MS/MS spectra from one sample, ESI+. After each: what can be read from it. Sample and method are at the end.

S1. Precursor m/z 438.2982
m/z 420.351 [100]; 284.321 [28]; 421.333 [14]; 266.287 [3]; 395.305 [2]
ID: Ion formula C21H45NO6P+; adduct and structure open. This scan alone may not settle the call. Some main peaks are unassigned, so the spectrum may be mixed. Retention time: 21.9 min.

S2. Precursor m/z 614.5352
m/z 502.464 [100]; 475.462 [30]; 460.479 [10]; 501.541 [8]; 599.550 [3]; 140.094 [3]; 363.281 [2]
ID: Best ion formula, uncertain: C36H72NO6+. This scan alone may not settle the call. Retention time: 22.0 min.

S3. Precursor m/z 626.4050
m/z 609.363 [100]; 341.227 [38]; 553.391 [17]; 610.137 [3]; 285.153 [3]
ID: Ion formula C37H56NO7+; adduct and structure open. This scan alone may not settle the call. Retention time: 22.0 min.

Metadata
Sample origin: Homo sapiens
MS platform: LTQ Orbitrap Velos
Study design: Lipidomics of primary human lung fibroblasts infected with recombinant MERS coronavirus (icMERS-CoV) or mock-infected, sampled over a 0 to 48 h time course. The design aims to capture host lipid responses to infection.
Sample: time: 24 h; method: lipidomics LC-MS/MS, HSST3 column, positive mode; material: primary lung fibroblasts; treatment: mock infection (control)
Data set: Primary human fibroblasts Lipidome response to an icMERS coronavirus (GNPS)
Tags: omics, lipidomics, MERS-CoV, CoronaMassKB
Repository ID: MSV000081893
